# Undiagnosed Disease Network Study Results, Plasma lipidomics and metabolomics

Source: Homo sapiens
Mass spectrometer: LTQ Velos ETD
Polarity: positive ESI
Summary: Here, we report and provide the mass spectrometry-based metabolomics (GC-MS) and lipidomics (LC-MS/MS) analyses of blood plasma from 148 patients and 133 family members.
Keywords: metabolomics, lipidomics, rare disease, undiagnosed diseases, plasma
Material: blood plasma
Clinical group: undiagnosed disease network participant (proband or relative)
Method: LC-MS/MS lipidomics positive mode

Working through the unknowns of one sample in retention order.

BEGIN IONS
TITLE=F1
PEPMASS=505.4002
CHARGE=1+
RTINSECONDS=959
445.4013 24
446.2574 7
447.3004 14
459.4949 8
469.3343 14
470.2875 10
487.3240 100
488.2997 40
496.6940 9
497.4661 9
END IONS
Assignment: Ion formula probably C30H53N2O4+. This scan alone may not settle the call.

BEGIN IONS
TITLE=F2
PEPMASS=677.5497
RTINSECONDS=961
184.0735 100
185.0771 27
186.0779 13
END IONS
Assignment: Ion formula probably C37H76N2O6P+. What was isolated is the M+2 isotope of that ion.

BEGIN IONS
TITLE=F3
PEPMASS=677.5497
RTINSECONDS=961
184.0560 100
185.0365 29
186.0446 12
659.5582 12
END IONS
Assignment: Ion formula probably C37H76N2O6P+. What was isolated is the M+2 isotope of that ion.

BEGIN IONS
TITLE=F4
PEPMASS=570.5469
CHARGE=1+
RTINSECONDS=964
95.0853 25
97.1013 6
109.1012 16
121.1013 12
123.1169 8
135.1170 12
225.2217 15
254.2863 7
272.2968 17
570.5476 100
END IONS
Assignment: Fragments with one fitting formula: 135.1170 C10H15+, 123.1169 C9H15+, 121.1013 C9H13+, 109.1012 C8H13+, 97.1013 C7H13+, 95.0853 C7H11+.

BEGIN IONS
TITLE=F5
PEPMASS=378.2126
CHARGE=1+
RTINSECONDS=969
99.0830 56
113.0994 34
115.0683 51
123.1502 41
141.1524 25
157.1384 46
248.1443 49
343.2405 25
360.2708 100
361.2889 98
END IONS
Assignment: Ion formula probably C17H32NO8+. This scan alone may not settle the call.

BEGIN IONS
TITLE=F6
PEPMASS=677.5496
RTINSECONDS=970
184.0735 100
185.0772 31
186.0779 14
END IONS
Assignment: Ion formula probably C37H76N2O6P+. What was isolated is the M+2 isotope of that ion.

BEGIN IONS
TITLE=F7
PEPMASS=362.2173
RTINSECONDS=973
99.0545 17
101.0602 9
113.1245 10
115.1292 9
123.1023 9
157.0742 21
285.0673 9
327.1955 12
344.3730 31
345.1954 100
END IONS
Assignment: Composition C17H32NO7+; not identified further. This scan alone may not settle the call.

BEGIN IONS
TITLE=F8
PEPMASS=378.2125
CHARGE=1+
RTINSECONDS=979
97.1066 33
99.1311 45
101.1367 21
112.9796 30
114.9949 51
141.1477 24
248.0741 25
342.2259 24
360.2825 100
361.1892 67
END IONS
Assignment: Ion formula probably C17H32NO8+. This scan alone may not settle the call.

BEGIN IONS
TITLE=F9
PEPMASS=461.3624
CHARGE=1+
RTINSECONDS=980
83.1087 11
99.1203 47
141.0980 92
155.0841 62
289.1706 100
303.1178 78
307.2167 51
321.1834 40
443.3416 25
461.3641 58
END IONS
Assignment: Ion formula probably C29H49O4+. This scan alone may not settle the call. Some main peaks are unassigned, so the spectrum may be mixed.

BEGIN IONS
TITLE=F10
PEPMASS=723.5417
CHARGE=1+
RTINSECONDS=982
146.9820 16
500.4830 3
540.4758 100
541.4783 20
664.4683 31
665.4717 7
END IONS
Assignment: A weak lead: SM 34:2;O2, C39H77N2O6P, [M+Na]+.
Peak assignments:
146.9820 = C2H5NaO4P+
664.4683 = C36H68NNaO6P+ loss of C3H9N

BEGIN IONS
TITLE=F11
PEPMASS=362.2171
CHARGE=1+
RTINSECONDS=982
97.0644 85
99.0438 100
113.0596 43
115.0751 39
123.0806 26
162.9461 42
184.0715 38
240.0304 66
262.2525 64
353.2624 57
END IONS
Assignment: Fragments with one fitting formula: 123.0806 C8H11O+, 113.0596 C6H9O2+.

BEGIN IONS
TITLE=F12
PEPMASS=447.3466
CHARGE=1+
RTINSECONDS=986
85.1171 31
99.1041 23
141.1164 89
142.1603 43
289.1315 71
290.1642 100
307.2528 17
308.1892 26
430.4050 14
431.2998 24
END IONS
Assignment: Ion formula probably C28H47O4+. This scan alone may not settle the call. Some main peaks are unassigned, so the spectrum may be mixed.

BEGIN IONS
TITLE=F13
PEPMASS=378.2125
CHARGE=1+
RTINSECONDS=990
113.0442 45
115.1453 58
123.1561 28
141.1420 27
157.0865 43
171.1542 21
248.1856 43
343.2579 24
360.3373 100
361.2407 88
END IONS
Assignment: Fragments with one fitting formula: 157.0865 C8H13O3+.

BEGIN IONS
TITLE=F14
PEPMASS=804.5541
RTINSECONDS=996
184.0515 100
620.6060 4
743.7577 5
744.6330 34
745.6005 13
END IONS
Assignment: Likely formula C46H78NO8P ([M+H]+, ion C46H79NO8P+). Class: Glycerophospholipids. This scan alone may not settle the call.

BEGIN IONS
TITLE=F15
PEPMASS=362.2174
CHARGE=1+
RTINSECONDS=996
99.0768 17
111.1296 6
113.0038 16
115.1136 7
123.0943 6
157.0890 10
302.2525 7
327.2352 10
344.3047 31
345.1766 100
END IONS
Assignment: Composition C17H32NO7+; not identified further. This scan alone may not settle the call.

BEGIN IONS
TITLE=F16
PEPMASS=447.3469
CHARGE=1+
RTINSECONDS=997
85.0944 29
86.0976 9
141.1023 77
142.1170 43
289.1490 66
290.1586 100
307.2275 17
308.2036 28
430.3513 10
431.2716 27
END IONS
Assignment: Ion formula probably C28H47O4+. Some main peaks are unassigned, so the spectrum may be mixed.

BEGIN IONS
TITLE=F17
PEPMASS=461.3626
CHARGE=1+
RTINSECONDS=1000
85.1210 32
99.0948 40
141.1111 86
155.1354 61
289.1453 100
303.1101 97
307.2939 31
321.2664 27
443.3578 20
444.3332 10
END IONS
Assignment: Ion formula probably C29H49O4+. This scan alone may not settle the call. Some main peaks are unassigned, so the spectrum may be mixed.

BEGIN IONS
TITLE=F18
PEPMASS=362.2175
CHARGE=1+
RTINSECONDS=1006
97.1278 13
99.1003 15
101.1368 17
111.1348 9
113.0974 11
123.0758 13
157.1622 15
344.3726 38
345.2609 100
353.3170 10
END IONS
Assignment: Composition C17H32NO7+; not identified further. This scan alone may not settle the call.

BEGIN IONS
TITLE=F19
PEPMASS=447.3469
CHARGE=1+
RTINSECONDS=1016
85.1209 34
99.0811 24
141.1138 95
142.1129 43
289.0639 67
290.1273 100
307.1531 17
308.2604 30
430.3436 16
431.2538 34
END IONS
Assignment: Ion formula probably C28H47O4+. Some main peaks are unassigned, so the spectrum may be mixed.

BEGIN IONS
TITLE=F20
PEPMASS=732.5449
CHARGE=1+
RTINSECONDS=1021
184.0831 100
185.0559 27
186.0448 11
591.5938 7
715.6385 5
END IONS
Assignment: Ion formula probably C40H77NO8P+. What was isolated is the M+2 isotope of that ion.

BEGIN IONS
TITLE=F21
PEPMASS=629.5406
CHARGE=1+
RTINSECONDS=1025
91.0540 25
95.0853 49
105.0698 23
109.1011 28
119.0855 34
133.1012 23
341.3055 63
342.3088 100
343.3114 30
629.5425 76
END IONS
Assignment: Ion formula probably C41H71O4+. What was isolated is the M+2 isotope of that ion.

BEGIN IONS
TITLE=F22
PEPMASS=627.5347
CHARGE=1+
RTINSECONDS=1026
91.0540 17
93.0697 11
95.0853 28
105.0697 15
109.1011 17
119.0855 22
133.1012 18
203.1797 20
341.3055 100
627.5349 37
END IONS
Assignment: Ion formula probably C41H71O4+.
Peak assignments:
91.0540 = C7H7+
93.0697 = C7H9+
95.0853 = C7H11+
105.0697 = C8H9+
109.1011 = C8H13+
119.0855 = C9H11+
133.1012 = C10H13+
203.1797 = C15H23+
341.3055 = C21H41O3+
627.5349 = precursor

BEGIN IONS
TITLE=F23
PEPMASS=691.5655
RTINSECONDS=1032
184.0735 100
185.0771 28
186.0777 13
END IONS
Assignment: Reads as inorganic or metal-containing ion. This scan alone may not settle the call.

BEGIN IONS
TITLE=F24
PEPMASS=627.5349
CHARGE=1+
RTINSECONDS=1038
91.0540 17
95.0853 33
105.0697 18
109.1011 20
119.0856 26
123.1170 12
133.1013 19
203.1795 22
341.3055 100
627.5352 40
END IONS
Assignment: Ion formula probably C41H71O4+.
Peak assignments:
91.0540 = C7H7+
95.0853 = C7H11+
105.0697 = C8H9+
109.1011 = C8H13+
119.0856 = C9H11+
123.1170 = C9H15+
133.1013 = C10H13+
203.1795 = C15H23+
341.3055 = C21H41O3+
627.5352 = precursor

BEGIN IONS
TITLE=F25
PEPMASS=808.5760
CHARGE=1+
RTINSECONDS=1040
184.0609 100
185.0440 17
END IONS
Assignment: A weak lead: PC 38:6, C46H80NO8P, [M+H]+. What was isolated is the M+2 isotope of that ion.

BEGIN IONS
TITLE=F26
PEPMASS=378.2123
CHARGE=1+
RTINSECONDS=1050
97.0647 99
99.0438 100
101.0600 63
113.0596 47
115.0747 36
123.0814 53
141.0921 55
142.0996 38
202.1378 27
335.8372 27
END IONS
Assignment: Ion formula probably C17H32NO8+. The call may need more than this one scan.
Peak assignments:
97.0647 = C6H9O+
99.0438 = C5H7O2+
101.0600 = C5H9O2+
113.0596 = C6H9O2+
115.0747 = C6H11O2+
123.0814 = C8H11O+

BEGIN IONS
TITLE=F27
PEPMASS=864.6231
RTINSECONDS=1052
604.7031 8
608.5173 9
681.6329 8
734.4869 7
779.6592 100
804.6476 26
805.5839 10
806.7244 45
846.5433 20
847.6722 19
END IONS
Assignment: Ion formula probably C46H90NO11S+. This scan alone may not settle the call. Some main peaks are unassigned, so the spectrum may be mixed.

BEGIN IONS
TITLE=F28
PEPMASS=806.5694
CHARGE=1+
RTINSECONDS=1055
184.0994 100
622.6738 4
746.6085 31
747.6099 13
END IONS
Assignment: Ion formula probably C46H81NO8P+. This scan alone may not settle the call.

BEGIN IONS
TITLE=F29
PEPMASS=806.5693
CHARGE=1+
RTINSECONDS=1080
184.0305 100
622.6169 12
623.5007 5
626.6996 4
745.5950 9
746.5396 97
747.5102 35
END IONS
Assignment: Likely formula C46H80NO8P ([M+H]+, ion C46H81NO8P+).

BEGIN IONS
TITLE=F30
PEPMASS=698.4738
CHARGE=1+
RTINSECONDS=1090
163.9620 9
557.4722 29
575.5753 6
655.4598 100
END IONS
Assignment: Composition C36H70NNaO8P+; not identified further. This scan alone may not settle the call.

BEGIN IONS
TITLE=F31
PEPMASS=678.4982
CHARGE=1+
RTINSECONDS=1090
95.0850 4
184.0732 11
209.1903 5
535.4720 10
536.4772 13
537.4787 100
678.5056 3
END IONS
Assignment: Ion formula probably C36H71NO8P+. What was isolated is the M+2 isotope of that ion.

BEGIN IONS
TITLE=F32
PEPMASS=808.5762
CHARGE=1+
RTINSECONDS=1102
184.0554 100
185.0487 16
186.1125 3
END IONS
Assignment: Ion formula probably C46H81NO8P+. What was isolated is the M+2 isotope of that ion.

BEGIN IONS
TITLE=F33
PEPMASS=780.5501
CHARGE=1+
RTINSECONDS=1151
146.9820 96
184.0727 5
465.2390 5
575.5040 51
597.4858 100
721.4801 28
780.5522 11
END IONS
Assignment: Likely formula C42H80NO8P ([M+Na]+, ion C42H80NNaO8P+). Class: Glycerophospholipids.
Peak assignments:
146.9820 = C2H5NaO4P+
465.2390 = C23H39NaO6P+
721.4801 = C39H71NaO8P+ loss of C3H9N
780.5522 = precursor

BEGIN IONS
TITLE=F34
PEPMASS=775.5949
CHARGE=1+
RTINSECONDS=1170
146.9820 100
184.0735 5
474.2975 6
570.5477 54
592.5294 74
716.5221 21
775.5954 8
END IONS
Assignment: Ion formula probably C42H84N2O8P+. This scan alone may not settle the call.
Peak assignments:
184.0735 = C5H15NO4P+
474.2975 = C24H45NO6P+
570.5477 = C35H72NO4+
592.5294 = C37H70NO4+ loss of C5H14NO4P
716.5221 = C39H75NO8P+ loss of C3H9N
775.5954 = precursor
